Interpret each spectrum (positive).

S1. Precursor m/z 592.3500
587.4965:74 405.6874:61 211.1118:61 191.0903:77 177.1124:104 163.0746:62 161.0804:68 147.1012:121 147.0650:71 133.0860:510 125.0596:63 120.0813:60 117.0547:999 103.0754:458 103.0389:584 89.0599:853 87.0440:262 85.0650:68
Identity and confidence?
Tentatively COC(=O)COCCOCCOCCOCCOCCOCCOCCOCCOCCOCCOCCO (C25H50O14, [M+NH4]+). Class: Carboxylic acids and derivatives. Confidence 0.51. Elutes at 306 s.
Ranked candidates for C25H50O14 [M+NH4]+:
  COC(=O)COCCOCCOCCOCCOCCOCCOCCOCCOCCOCCOCCO (0.51)
  something else (0.49)
Peak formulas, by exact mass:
  211.1118 = C15H15O+
  191.0903 = C8H15O5+
  177.1124 = C8H17O4+
  163.0746 = C10H11O2+
  161.0804 = C7H13O4+
  147.1012 = C7H15O3+
  147.0650 = C6H11O4+
  133.0860 = C6H13O3+
  125.0596 = C7H9O2+
  117.0547 = C5H9O3+
  103.0754 = C5H11O2+
  103.0389 = C4H7O3+
  89.0599 = C4H9O2+
  87.0440 = C4H7O2+
  85.0650 = C5H9O+

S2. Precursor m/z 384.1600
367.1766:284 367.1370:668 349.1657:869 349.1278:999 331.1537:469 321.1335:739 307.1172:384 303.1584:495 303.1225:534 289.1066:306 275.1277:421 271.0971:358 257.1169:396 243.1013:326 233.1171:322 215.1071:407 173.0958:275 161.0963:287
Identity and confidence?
Reads as calcium adduct ion (CaC13H32N2O6S+). Confidence 0.72. Elutes at 308 s.

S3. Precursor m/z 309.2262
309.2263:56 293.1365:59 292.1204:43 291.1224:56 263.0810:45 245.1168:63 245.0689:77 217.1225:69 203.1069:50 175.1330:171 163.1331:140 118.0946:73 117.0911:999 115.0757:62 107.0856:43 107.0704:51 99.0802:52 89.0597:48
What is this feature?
Tentatively PPG (5), CC(O)COC(C)COC(C)COC(C)COC(C)CO or a related isomer (C15H32O6, [M+H]+). Confidence 0.57. Elutes at 323 s.
Ranked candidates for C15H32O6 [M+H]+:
  PPG (5), CC(O)COC(C)COC(C)COC(C)COC(C)CO (0.43)
  something else (0.57)
Peak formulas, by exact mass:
  309.2263 = precursor
  175.1330 = C9H19O3+
  163.1331 = C8H19O3+
  117.0911 = C6H13O2+
  115.0757 = C6H11O2+
  107.0856 = C8H11+
  107.0704 = C4H11O3+
  99.0802 = C6H11O+
  89.0597 = C4H9O2+

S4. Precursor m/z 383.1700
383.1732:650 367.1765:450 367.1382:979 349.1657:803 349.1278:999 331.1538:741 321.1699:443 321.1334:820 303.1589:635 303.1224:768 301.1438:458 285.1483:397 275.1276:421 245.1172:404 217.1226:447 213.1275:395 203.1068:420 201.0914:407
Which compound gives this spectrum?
C19H27O8+; most likely C19H26O8 as [M+H]+. No structure assigned. Confidence 0.84. Elutes at 319 s.
Peak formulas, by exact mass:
  383.1732 = precursor
  367.1382 = C18H23O8+ (loss of CH4)
  349.1278 = C18H21O7+ (loss of CH6O)
  321.1699 = C18H25O5+ (loss of CH2O3)
  321.1334 = C17H21O6+ (loss of C2H6O2)
  303.1589 = C18H23O4+ (loss of CH4O4)
  303.1224 = C17H19O5+ (loss of C2H8O3)
  301.1438 = C18H21O4+ (loss of CH6O4)
  285.1483 = C18H21O3+ (loss of CH6O5)
  275.1276 = C16H19O4+
  245.1172 = C15H17O3+
  217.1226 = C14H17O2+
  213.1275 = C15H17O+
  203.1068 = C13H15O2+
  201.0914 = C13H13O2+

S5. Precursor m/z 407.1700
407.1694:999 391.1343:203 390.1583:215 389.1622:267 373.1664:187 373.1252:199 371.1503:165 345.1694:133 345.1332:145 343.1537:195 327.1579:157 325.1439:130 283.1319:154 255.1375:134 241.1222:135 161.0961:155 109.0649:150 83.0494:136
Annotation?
C21H27O8+; most likely C21H26O8 as [M+H]+. No structure assigned. Confidence 0.82. Elutes at 321 s.
Ranked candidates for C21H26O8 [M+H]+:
  Ailantinol A, COC(=O)C(C)C1CC(=O)OC2CC3C(C)=CC(=O)C(O)C3(C)C3C(=O)OCC213 (0.06)
  C=C1C(O)C2(O)OCC34C(CC5C(C)=CC(=O)C(O)C5(C)C23)OC(=O)C(OC)C14 (0.05)
  something else (0.89)
Peak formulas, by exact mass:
  407.1694 = precursor
  389.1622 = C21H25O7+ (loss of H2O)
  371.1503 = C21H23O6+ (loss of 2 H2O)
  345.1694 = C20H25O5+ (loss of CH2O3)
  345.1332 = C19H21O6+ (loss of C2H6O2)
  343.1537 = C20H23O5+ (loss of CH2O2 + H2O)
  327.1579 = C20H23O4+ (loss of CH4O4)
  325.1439 = C20H21O4+ (loss of CH6O4)
  283.1319 = C18H19O3+
  255.1375 = C17H19O2+
  241.1222 = C16H17O2+
  161.0961 = C11H13O+
  109.0649 = C7H9O+
  83.0494 = C5H7O+

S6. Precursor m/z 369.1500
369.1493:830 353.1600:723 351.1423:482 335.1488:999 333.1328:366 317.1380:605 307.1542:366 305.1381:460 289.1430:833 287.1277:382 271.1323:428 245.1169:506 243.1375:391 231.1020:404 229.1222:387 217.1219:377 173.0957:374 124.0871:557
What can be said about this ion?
Not annotated. Elutes at 314 s.

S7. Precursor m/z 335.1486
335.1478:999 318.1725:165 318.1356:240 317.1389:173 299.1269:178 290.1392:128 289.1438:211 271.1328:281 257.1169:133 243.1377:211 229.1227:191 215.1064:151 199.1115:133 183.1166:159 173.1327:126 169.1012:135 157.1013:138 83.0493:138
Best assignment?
C18H23O6+; most likely C18H22O6 as [M+H]+. No structure assigned. Confidence 0.81. Elutes at 309 s.
Peak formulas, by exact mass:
  335.1478 = precursor
  317.1389 = C18H21O5+ (loss of H2O)
  299.1269 = C18H19O4+ (loss of 2 H2O)
  289.1438 = C17H21O4+ (loss of CH2O2)
  271.1328 = C17H19O3+ (loss of CH2O2 + H2O)
  257.1169 = C16H17O3+ (loss of C2H6O3)
  243.1377 = C16H19O2+ (loss of C2H4O4)
  229.1227 = C15H17O2+
  215.1064 = C14H15O2+
  199.1115 = C14H15O+
  183.1166 = C14H15+
  173.1327 = C13H17+
  169.1012 = C13H13+
  157.1013 = C12H13+
  83.0493 = C5H7O+

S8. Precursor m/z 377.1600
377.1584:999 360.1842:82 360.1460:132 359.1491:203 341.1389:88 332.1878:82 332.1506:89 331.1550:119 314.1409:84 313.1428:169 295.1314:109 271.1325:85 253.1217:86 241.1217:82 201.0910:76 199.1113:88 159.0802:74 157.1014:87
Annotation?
C20H25O7+; most likely C20H24O7 as [M+H]+. No structure assigned. Confidence 0.85. Elutes at 305 s.
Ranked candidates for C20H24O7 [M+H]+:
  Ailanthone, C=C1C(O)C2(O)OCC34C(CC5C(C)=CC(=O)C(O)C5(C)C23)OC(=O)CC14 (0.16)
  Shinjudilactone, CC1=CC(=O)C(O)C2(C)C1CC1OC(=O)CC3C(C)C4(O)C(=O)OCC13C42 (0.05)
  something else (0.79)
Peak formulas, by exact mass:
  377.1584 = precursor
  359.1491 = C20H23O6+ (loss of H2O)
  341.1389 = C20H21O5+ (loss of 2 H2O)
  331.1550 = C19H23O5+ (loss of CH2O2)
  313.1428 = C19H21O4+ (loss of CH2O2 + H2O)
  295.1314 = C19H19O3+ (loss of CH6O4)
  271.1325 = C17H19O3+
  253.1217 = C17H17O2+
  241.1217 = C16H17O2+
  201.0910 = C13H13O2+
  199.1113 = C14H15O+
  159.0802 = C11H11O+
  157.1014 = C12H13+

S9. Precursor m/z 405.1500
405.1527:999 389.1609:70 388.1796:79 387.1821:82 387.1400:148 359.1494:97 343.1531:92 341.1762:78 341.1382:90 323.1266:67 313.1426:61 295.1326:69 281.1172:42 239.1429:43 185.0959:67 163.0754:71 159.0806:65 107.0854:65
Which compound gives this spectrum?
Tentative composition C19H26NaO8+. A better scan would help confirm this. Confidence 0.72. Elutes at 315 s.
Peak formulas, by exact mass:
  405.1527 = precursor
  387.1400 = C19H24NaO7+ (loss of H2O)
  343.1531 = C18H24NaO5+ (loss of CH2O3)
  341.1382 = C18H22NaO5+ (loss of CH2O2 + H2O)
  295.1326 = C17H20NaO3+
  281.1172 = C18H17O3+
  239.1429 = C17H19O+
  185.0959 = C13H13O+
  163.0754 = C10H11O2+
  159.0806 = C11H11O+
  107.0854 = C8H11+

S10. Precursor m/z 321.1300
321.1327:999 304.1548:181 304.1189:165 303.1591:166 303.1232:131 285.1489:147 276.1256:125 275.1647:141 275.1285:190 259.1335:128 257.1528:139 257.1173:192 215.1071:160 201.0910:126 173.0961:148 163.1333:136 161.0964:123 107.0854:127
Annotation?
Tentative composition C17H21O6+. Confidence 0.64. Elutes at 310 s.
Peak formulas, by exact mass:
  321.1327 = precursor
  303.1232 = C17H19O5+ (loss of H2O)
  275.1285 = C16H19O4+ (loss of CH2O2)
  259.1335 = C16H19O3+ (loss of CH2O3)
  257.1173 = C16H17O3+ (loss of CH2O2 + H2O)
  215.1071 = C14H15O2+
  201.0910 = C13H13O2+
  173.0961 = C12H13O+
  161.0964 = C11H13O+
  107.0854 = C8H11+

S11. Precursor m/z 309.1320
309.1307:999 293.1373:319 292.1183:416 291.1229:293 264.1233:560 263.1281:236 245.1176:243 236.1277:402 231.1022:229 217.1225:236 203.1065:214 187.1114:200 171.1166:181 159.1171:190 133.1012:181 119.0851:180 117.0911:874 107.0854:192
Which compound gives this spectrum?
Reads as calcium adduct ion (CaC10H25N2O6+). Confidence 0.53. Elutes at 314 s.

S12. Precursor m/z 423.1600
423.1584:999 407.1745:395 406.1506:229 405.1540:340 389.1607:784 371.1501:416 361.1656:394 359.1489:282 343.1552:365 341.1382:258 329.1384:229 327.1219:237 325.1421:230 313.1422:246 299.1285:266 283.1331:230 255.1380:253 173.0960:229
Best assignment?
Not annotated. Elutes at 322 s.

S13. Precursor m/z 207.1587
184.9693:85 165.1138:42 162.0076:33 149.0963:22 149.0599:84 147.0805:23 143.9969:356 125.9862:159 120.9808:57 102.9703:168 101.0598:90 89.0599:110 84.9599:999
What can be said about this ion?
The ion is C10H23O4+. A better scan would help confirm this. Some main peaks are unassigned, so the spectrum may be mixed. Elutes at 320 s.

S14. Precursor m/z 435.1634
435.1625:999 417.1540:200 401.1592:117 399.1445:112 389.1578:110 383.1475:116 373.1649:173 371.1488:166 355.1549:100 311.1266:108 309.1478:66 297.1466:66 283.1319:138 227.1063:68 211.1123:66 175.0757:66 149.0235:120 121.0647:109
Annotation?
Tentative composition C22H27O9+. Confidence 0.79. Elutes at 312 s.
Peak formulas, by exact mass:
  435.1625 = precursor
  417.1540 = C22H25O8+ (loss of H2O)
  399.1445 = C22H23O7+ (loss of 2 H2O)
  389.1578 = C21H25O7+ (loss of CH2O2)
  373.1649 = C21H25O6+ (loss of CH2O3)
  371.1488 = C21H23O6+ (loss of CH2O2 + H2O)
  355.1549 = C21H23O5+ (loss of CH4O4)
  311.1266 = C19H19O4+
  309.1478 = C20H21O3+
  297.1466 = C19H21O3+
  283.1319 = C18H19O3+
  227.1063 = C15H15O2+
  211.1123 = C15H15O+
  175.0757 = C11H11O2+
  149.0235 = C8H5O3+
  121.0647 = C8H9O+

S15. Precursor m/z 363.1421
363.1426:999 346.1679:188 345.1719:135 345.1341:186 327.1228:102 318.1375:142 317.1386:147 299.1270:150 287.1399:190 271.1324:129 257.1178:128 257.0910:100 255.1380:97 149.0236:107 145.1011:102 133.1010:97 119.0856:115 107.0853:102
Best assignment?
Tentative composition C19H23O7+. Confidence 0.54. Elutes at 313 s.
Peak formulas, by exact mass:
  363.1426 = precursor
  345.1341 = C19H21O6+ (loss of H2O)
  327.1228 = C19H19O5+ (loss of 2 H2O)
  317.1386 = C18H21O5+ (loss of CH2O2)
  299.1270 = C18H19O4+ (loss of CH2O2 + H2O)
  271.1324 = C17H19O3+ (loss of C2H4O4)
  257.1178 = C16H17O3+
  255.1380 = C17H19O2+
  149.0236 = C8H5O3+
  145.1011 = C11H13+
  133.1010 = C10H13+
  119.0856 = C9H11+
  107.0853 = C8H11+

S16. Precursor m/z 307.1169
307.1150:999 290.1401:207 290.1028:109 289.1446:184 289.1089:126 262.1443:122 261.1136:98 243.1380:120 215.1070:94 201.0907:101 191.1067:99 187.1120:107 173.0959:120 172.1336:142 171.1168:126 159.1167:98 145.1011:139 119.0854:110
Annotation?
Tentative composition C14H20NaO6+. A better scan would help confirm this. Confidence 0.62. Elutes at 306 s.
Peak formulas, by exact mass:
  307.1150 = precursor
  215.1070 = C14H15O2+ (loss of H5NaO4)
  201.0907 = C13H13O2+
  191.1067 = C12H15O2+
  187.1120 = C13H15O+
  173.0959 = C12H13O+
  171.1168 = C13H15+
  159.1167 = C12H15+
  145.1011 = C11H13+
  119.0854 = C9H11+

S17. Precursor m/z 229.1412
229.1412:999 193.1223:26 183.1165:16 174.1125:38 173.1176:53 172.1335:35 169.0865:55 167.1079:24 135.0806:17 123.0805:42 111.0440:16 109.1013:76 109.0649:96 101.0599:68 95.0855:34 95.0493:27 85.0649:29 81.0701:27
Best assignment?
Tentatively Triethylene glycol monobutyl ether, CCCCOCCOCCOCCO (C10H22O4, [M+Na]+). Another ion of the same compound would help confirm this. Confidence 0.63. Elutes at 306 s.
Peak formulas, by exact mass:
  229.1412 = precursor
  173.1176 = C9H17O3+ (loss of CH5NaO)
  123.0805 = C8H11O+
  109.1013 = C8H13+
  109.0649 = C7H9O+
  101.0599 = C5H9O2+
  95.0855 = C7H11+
  95.0493 = C6H7O+
  85.0649 = C5H9O+
  81.0701 = C6H9+

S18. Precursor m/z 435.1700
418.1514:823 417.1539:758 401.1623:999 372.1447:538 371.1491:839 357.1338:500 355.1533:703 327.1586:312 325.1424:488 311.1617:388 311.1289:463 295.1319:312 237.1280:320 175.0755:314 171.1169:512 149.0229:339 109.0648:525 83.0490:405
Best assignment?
Small ions: 171.1169 C13H15+. Elutes at 304 s.

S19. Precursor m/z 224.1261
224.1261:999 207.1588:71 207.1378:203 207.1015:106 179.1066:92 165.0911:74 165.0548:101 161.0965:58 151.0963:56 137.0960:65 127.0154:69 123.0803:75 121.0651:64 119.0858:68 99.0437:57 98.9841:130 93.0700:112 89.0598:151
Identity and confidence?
Small ions: 89.0598 C4H9O2+. Often a marker: 89.0598 (polyethylene glycol unit); isomers are possible. Elutes at 319 s.

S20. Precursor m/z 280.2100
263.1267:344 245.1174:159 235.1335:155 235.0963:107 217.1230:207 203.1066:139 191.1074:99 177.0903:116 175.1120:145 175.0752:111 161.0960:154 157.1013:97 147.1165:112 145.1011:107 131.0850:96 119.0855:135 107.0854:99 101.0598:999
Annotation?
Small ions: 147.1165 C11H15+, 119.0855 C9H11+, 107.0854 C8H11+. Elutes at 305 s.

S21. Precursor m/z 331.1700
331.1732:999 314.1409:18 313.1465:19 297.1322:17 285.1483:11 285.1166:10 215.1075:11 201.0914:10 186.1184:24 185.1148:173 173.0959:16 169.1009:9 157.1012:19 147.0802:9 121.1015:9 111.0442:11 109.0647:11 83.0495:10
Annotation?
C14H28NaO7+; most likely C14H28O7 as [M+Na]+. No structure assigned. A better scan would help confirm this. Confidence 0.70. Elutes at 307 s.
Peak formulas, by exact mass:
  331.1732 = precursor
  185.1148 = C8H18NaO3+
  173.0959 = C12H13O+
  169.1009 = C13H13+
  157.1012 = C12H13+
  147.0802 = C10H11O+
  121.1015 = C9H13+
  111.0442 = C6H7O2+
  109.0647 = C7H9O+
  83.0495 = C5H7O+

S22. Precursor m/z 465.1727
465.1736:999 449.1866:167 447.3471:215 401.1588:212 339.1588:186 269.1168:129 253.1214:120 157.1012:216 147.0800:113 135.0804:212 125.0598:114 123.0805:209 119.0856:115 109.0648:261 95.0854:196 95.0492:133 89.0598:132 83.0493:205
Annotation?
Tentative composition C23H29O10+. A better scan would help confirm this. Confidence 0.66. Elutes at 305 s.
Peak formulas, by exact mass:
  465.1736 = precursor
  401.1588 = C22H25O7+ (loss of CH2O2 + H2O)
  339.1588 = C21H23O4+
  269.1168 = C17H17O3+
  253.1214 = C17H17O2+
  157.1012 = C12H13+
  147.0800 = C10H11O+
  135.0804 = C9H11O+
  125.0598 = C7H9O2+
  123.0805 = C8H11O+
  119.0856 = C9H11+
  109.0648 = C7H9O+
  95.0854 = C7H11+
  95.0492 = C6H7O+
  89.0598 = C4H9O2+
  83.0493 = C5H7O+

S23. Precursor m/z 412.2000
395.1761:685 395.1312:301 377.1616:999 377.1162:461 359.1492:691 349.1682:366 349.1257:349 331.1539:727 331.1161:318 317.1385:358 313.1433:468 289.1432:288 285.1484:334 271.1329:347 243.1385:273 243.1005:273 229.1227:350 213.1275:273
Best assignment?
Neutral losses: H2O + NH3 to 377.1616. Elutes at 315 s.

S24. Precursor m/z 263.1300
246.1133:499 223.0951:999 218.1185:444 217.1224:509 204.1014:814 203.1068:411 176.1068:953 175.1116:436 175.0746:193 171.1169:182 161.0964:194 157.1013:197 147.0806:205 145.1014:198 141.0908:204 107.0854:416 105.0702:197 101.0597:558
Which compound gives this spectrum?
Small ions: 171.1169 C13H15+, 157.1013 C12H13+, 145.1014 C11H13+, 107.0854 C8H11+, 105.0702 C8H9+. Elutes at 310 s.

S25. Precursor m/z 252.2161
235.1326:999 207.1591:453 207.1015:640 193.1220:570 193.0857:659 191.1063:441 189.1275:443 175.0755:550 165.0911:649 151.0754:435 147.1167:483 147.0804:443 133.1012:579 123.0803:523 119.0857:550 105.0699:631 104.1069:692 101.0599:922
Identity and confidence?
Neutral losses: C2H7N to 207.1591. Small ions: 104.1069 C5H14NO+. Often a marker: 104.1069 (choline); isomers are possible. Elutes at 312 s.

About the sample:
Source given for the study: environmental samples
MS platform: Q Exactive
Preparation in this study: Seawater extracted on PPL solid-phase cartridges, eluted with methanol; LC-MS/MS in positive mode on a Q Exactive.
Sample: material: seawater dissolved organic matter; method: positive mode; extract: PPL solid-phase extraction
Study: Marine DOM Hawaii K-Bay Survey
